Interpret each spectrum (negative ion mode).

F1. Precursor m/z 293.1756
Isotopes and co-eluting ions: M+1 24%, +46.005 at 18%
[86.936, 0.229], [193.161, 1.000] "C13H21O-", [222.800, 0.222], [249.186, 0.708] "C16H25O2- loss of CO2", [293.176, 0.415] "C17H25O4- precursor"
ID: C17H25O4-; most likely C17H26O4 as [M-H]-. No structure assigned. (p = 0.85). Observed at 1048 s. Collision energy 30.
Possible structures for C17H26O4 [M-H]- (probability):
CC(C(=O)O)C(=O)OC1(C(C)C)C2CC3CC(C2)CC1C3 (0.09)
CC(C(=O)O)C(=O)OC1(C(C)C)CC2CC1C1CCCC21 (0.03)
something else (0.88)

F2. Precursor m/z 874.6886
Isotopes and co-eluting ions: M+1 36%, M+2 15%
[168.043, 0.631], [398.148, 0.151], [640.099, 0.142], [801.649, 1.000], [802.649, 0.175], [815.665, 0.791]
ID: Tentatively the lipid HexCer 42:1;O3 (C48H93NO9, [M+HCOO]-). What was isolated is the M+2 isotope of that ion. (p = 0.56). Observed at 1049 s. Collision energy 30.

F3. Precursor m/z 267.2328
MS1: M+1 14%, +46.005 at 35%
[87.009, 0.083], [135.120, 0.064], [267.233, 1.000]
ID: Ion formula probably C17H31O2-. This ion alone may not settle the call. Observed at 1049 s. Collision energy 30.

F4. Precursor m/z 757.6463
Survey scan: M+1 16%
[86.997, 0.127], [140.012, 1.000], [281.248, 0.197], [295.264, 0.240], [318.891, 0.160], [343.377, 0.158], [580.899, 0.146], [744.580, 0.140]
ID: Ranked ion formulas (unconfirmed): C45H90O6P- (50% of fragment height). Under C45H90O6P-: assigned ions: 295.264 C19H35O2-, 281.248 C18H33O2-. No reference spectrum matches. Observed at 1049 s. Collision energy 30.

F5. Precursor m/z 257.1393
[87.009, 0.611] "C3H3O3-", [97.066, 0.547] "C6H9O-", [227.244, 0.408], [257.140, 1.000] "C13H21O5- precursor"
ID: Ion formula probably C13H21O5-. (p = 0.85) The spectrum may be mixed. Observed at 1049 s. Collision energy 30.

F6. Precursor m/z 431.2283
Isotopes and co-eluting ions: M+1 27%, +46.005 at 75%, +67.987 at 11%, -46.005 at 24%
[59.014, 1.000] "C2H3O2-", [87.009, 0.244] "C3H3O3-", [106.884, 0.182], [154.168, 0.208]
ID: Ion formula probably C21H35O9-. (p = 0.54). Observed at 1049 s. Collision energy 30.

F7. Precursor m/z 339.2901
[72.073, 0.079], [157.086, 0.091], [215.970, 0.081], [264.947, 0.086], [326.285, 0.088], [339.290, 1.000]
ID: Ion formula probably C21H39O3-. The spectrum may be mixed. Observed at 1049 s. Collision energy 30.

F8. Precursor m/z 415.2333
[59.014, 1.000] "C2H3O2-", [101.925, 0.169], [157.027, 0.129], [173.816, 0.140], [354.774, 0.151], [415.239, 0.227]
ID: Ion formula probably C21H35O8-. (p = 0.81) The spectrum may be mixed. Observed at 1050 s. Collision energy 30.

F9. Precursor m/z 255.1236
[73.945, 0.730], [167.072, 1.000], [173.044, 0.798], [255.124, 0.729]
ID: Ion formula C13H19O5-; adduct and structure open. The spectrum may be mixed. Observed at 1050 s. Collision energy 30.

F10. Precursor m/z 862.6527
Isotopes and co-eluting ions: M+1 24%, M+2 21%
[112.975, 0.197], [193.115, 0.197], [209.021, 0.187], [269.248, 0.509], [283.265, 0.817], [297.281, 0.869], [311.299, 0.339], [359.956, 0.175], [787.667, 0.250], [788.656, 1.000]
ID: Ion formula probably C47H93NO10P-. Observed at 1050 s. Collision energy 30.

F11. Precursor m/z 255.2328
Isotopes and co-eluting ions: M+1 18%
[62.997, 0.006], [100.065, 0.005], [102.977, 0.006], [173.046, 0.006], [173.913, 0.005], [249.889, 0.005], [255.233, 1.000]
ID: Ion formula probably C16H31O2-. Observed at 1050 s. Collision energy 30.

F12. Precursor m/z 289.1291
[59.014, 1.000] "C2H3O2-", [60.017, 0.072], [97.066, 0.093] "C6H9O-", [204.974, 0.112], [228.974, 0.137], [289.129, 0.110] "C13H21O7- precursor"
ID: Ion formula probably C13H21O7-. A better scan would help confirm this. (p = 0.79) The spectrum may be mixed. Observed at 1051 s. Collision energy 30.

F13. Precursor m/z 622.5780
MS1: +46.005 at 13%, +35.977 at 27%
[254.250, 0.047], [309.315, 0.134] "C21H41O-", [355.321, 0.062] "C22H43O3-", [380.353, 0.160] "C24H46NO2-", [396.353, 0.048], [467.756, 0.046], [493.493, 0.048], [563.552, 0.053], [574.558, 0.136] "C38H72NO2- loss of CH4O2", [622.577, 1.000] "C39H76NO4- precursor"
ID: Likely the lipid Cer 39:1;O3 (C39H77NO4, [M-H]-). (p = 0.85). Observed at 1051 s. Collision energy 30.

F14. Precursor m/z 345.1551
[59.014, 1.000] "C2H3O2-", [70.006, 0.240], [87.009, 0.463] "C3H3O3-", [206.068, 0.214], [345.156, 0.478] "C16H25O8- precursor"
ID: Ion formula probably C16H25O8-. (p = 0.90) The spectrum may be mixed. Observed at 1051 s. Collision energy 30.

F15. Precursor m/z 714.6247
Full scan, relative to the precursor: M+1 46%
[256.894, 0.031], [267.233, 0.059] "C17H31O2-", [337.348, 0.070] "C23H45O-", [383.354, 0.123] "C24H47O3-", [412.978, 0.038], [426.394, 0.071] "C26H52NO3-", [438.395, 0.057] "C27H52NO3-", [590.668, 0.042], [654.605, 1.000] "C40H80NO5- loss of C2H4O2", [655.606, 0.143]
ID: Likely the lipid Cer 40:0;O4 (C40H81NO5, [M+CH3COO]-). (p = 0.89). Observed at 1051 s. Collision energy 30.

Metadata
Source: Caenorhabditis elegans
Acquired on: Thermo Orbitrap ID-X Tribrid
Preparation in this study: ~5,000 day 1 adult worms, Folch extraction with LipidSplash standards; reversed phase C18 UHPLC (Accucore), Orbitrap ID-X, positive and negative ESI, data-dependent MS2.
Medium: NGM plates with OP50, 51 mM NaCl
Time: day 1 adult
Material: whole worms (day 1 adults)
Method: negative mode lipidomics, C18
Genotype: wild type
Project: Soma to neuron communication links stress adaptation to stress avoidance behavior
